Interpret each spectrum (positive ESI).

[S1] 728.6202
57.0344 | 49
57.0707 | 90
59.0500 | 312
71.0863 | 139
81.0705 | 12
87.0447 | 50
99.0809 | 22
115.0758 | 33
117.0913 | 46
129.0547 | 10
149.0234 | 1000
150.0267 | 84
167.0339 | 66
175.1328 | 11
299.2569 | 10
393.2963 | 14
Small ions: 87.0447 C4H7O2+, 71.0863 C5H11+, 59.0500 C3H7O+. Observed at 2841 s.

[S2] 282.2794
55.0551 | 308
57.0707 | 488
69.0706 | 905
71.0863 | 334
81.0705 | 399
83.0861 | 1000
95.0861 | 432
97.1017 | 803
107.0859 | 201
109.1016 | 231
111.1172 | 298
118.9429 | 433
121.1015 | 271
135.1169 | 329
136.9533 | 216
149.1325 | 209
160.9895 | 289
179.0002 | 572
Small ions: 111.1172 C8H15+, 109.1016 C8H13+, 97.1017 C7H13+, 95.0861 C7H11+, 83.0861 C6H11+, 81.0705 C6H9+, 71.0863 C5H11+, 69.0706 C5H9+. Observed at 2841 s.

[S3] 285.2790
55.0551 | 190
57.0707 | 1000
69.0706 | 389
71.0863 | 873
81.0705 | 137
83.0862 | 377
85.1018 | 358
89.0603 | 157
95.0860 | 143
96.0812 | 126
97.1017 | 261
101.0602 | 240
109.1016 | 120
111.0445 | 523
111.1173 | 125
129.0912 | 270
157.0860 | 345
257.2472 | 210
Small ions: 129.0912 C7H13O2+, 111.1173 C8H15+, 101.0602 C5H9O2+, 97.1017 C7H13+, 89.0603 C4H9O2+, 85.1018 C6H13+, 83.0862 C6H11+, 81.0705 C6H9+, 71.0863 C5H11+, 69.0706 C5H9+. Observed at 2842 s.

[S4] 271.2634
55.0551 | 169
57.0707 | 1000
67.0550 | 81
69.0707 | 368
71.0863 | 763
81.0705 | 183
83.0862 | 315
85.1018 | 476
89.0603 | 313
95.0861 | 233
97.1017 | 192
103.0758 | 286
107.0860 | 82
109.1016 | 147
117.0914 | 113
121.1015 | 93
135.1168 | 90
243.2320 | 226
Small ions: 117.0914 C6H13O2+, 103.0758 C5H11O2+, 97.1017 C7H13+, 89.0603 C4H9O2+, 85.1018 C6H13+, 83.0862 C6H11+, 71.0863 C5H11+, 69.0707 C5H9+, 67.0550 C5H7+. Observed at 2842 s.

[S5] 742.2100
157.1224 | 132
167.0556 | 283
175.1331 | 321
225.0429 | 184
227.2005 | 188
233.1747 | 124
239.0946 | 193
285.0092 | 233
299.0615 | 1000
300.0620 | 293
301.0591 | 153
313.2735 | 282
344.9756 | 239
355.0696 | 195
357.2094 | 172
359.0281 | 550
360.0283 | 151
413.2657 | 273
Likely siloxane background ion. Observed at 2843 s.

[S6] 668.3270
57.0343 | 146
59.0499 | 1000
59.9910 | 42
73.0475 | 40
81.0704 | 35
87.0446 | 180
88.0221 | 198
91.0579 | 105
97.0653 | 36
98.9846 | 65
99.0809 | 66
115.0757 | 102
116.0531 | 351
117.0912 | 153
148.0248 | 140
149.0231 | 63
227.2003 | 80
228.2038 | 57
Small ions: 117.0912 C6H13O2+, 115.0757 C6H11O2+, 99.0809 C6H11O+, 87.0446 C4H7O2+, 59.0499 C3H7O+, 57.0343 C3H5O+. Observed at 2844 s.

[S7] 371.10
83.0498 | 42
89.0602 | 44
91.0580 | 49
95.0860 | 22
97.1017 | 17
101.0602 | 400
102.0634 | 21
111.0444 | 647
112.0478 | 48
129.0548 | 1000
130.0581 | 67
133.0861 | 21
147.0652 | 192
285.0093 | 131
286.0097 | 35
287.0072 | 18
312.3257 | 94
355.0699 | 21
Small ions: 129.0548 C6H9O3+, 111.0444 C6H7O2+, 101.0602 C5H9O2+. Observed at 2845 s.

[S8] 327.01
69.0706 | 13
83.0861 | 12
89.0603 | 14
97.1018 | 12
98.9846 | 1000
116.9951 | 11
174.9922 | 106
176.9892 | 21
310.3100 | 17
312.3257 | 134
Unknown. Observed at 2846 s.

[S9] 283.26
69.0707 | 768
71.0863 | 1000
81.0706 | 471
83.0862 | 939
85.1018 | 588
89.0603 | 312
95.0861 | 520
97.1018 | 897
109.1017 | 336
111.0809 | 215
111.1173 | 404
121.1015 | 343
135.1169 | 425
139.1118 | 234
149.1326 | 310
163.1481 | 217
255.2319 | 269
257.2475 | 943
Small ions: 83.0862 C6H11+, 81.0706 C6H9+, 71.0863 C5H11+, 69.0707 C5H9+. Observed at 2848 s.

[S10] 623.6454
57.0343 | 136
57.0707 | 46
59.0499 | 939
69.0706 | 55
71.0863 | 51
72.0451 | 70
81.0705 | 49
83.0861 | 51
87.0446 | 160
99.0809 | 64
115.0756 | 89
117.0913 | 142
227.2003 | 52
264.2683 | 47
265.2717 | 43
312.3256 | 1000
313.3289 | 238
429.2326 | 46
The ion at 312.3256 would be the monomer if this is a proton-bound dimer. Small ions: 117.0913 C6H13O2+, 115.0756 C6H11O2+, 99.0809 C6H11O+, 87.0446 C4H7O2+, 83.0861 C6H11+, 72.0451 C3H6NO+, 71.0863 C5H11+, 69.0706 C5H9+, 59.0499 C3H7O+, 57.0343 C3H5O+. Observed at 2849 s.

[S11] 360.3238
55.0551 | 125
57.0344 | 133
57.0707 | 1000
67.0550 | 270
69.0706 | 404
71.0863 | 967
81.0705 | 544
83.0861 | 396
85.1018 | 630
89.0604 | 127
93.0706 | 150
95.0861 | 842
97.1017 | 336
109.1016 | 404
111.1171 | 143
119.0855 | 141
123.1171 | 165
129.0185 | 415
Small ions: 123.1171 C9H15+, 119.0855 C9H11+, 111.1171 C8H15+, 109.1016 C8H13+, 97.1017 C7H13+, 95.0861 C7H11+, 93.0706 C7H9+, 89.0604 C4H9O2+, 85.1018 C6H13+, 83.0861 C6H11+, 81.0705 C6H9+, 71.0863 C5H11+, 69.0706 C5H9+, 67.0550 C5H7+, 55.0551 C4H7+. Observed at 2850 s.

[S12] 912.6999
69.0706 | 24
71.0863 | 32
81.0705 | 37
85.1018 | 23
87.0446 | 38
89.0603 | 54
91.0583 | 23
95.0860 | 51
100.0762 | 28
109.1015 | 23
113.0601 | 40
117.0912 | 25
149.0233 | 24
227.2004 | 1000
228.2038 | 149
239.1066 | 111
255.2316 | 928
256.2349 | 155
Small ions: 95.0860 C7H11+, 89.0603 C4H9O2+. Observed at 2850 s.

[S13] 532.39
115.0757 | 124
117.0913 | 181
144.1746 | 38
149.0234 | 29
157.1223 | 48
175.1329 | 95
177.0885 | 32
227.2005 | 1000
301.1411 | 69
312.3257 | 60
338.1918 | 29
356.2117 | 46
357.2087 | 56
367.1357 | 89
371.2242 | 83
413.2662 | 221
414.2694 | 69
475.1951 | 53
Small ions: 117.0913 C6H13O2+, 115.0757 C6H11O2+. Observed at 2851 s.

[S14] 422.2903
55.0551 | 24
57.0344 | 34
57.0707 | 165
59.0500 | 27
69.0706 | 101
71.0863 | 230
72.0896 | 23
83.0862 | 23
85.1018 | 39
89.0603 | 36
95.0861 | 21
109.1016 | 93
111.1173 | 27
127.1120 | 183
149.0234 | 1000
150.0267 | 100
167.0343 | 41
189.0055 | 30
Small ions: 127.1120 C8H15O+, 109.1016 C8H13+, 71.0863 C5H11+, 69.0706 C5H9+. Observed at 2851 s.

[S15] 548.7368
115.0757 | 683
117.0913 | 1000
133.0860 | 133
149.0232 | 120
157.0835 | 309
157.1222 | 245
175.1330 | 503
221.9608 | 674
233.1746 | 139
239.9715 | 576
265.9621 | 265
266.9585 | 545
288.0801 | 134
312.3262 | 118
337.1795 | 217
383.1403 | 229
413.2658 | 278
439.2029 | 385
Small ions: 117.0913 C6H13O2+, 115.0757 C6H11O2+. Observed at 2852 s.

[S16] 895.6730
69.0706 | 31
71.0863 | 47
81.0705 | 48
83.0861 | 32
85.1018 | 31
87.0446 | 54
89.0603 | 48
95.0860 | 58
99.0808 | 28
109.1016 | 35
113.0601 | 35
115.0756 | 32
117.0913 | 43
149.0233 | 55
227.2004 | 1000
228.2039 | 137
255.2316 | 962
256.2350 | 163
Small ions: 95.0860 C7H11+, 87.0446 C4H7O2+. Observed at 2852 s.

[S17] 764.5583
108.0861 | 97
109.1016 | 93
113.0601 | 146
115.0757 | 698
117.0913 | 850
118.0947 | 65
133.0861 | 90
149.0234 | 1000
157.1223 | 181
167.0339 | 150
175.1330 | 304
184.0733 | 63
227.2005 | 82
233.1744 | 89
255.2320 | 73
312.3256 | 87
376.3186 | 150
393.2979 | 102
Small ions: 117.0913 C6H13O2+, 115.0757 C6H11O2+, 113.0601 C6H9O2+, 109.1016 C8H13+. Observed at 2852 s.

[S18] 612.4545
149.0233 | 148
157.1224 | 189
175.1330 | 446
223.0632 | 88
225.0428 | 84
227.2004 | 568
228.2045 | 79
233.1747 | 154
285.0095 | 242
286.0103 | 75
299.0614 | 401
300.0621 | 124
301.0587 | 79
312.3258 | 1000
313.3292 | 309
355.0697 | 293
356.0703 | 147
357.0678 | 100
Likely siloxane background ion. Observed at 2853 s.

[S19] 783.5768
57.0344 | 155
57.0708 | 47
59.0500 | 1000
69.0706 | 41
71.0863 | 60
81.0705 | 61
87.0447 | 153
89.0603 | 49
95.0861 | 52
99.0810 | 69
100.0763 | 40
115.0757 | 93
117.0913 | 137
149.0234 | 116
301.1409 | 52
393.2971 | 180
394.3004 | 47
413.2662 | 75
Small ions: 117.0913 C6H13O2+, 115.0757 C6H11O2+, 99.0810 C6H11O+, 95.0861 C7H11+, 87.0447 C4H7O2+, 81.0705 C6H9+, 71.0863 C5H11+, 59.0500 C3H7O+. Observed at 2854 s.

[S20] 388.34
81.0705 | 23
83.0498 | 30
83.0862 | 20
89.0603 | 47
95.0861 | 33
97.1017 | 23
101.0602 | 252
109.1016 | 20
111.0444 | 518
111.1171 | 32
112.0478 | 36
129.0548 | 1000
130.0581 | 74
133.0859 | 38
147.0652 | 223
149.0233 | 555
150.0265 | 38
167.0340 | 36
Small ions: 129.0548 C6H9O3+, 111.0444 C6H7O2+, 101.0602 C5H9O2+. Observed at 2856 s.

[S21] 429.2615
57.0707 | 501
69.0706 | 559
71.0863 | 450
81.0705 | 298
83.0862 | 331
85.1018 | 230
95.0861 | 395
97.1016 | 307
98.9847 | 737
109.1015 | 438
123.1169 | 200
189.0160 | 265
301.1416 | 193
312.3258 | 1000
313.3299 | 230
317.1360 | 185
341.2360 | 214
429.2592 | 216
Small ions: 123.1169 C9H15+, 109.1015 C8H13+, 97.1016 C7H13+, 95.0861 C7H11+, 85.1018 C6H13+, 83.0862 C6H11+, 81.0705 C6H9+, 71.0863 C5H11+, 69.0706 C5H9+. Observed at 2856 s.

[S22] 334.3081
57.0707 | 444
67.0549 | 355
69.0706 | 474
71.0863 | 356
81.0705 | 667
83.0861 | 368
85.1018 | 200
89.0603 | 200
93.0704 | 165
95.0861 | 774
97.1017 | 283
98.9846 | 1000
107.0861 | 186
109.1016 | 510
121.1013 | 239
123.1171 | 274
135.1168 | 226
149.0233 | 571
Small ions: 123.1171 C9H15+, 121.1013 C9H13+, 109.1016 C8H13+, 107.0861 C8H11+, 97.1017 C7H13+, 95.0861 C7H11+, 93.0704 C7H9+, 89.0603 C4H9O2+, 85.1018 C6H13+, 83.0861 C6H11+, 81.0705 C6H9+, 71.0863 C5H11+, 69.0706 C5H9+, 67.0549 C5H7+, 57.0707 C4H9+. Observed at 2857 s.

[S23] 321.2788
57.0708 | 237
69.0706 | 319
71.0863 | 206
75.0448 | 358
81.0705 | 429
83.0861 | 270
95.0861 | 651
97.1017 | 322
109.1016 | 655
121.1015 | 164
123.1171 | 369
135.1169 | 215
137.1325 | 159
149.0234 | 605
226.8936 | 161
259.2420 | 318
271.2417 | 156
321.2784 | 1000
Small ions: 137.1325 C10H17+, 135.1169 C10H15+, 123.1171 C9H15+, 121.1015 C9H13+, 109.1016 C8H13+, 97.1017 C7H13+, 95.0861 C7H11+, 83.0861 C6H11+, 81.0705 C6H9+, 75.0448 C3H7O2+, 71.0863 C5H11+, 69.0706 C5H9+. Observed at 2859 s.

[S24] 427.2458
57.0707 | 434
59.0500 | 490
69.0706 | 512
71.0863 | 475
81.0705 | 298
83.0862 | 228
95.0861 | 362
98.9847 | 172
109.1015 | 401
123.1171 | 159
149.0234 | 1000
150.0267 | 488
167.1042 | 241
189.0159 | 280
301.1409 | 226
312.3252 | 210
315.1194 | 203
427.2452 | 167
Small ions: 123.1171 C9H15+, 109.1015 C8H13+, 95.0861 C7H11+, 83.0862 C6H11+, 81.0705 C6H9+, 71.0863 C5H11+, 69.0706 C5H9+, 59.0500 C3H7O+. Observed at 2859 s.

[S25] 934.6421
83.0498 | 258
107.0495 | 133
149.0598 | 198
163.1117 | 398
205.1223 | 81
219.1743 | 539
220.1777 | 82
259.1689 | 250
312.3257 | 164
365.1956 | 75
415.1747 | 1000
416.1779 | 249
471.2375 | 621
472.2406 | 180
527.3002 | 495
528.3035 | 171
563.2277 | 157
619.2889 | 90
Small ions: 107.0495 C7H7O+, 83.0498 C5H7O+. Observed at 2860 s.

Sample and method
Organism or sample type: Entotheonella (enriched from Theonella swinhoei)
Mass spectrometer: Q Exactive
Title: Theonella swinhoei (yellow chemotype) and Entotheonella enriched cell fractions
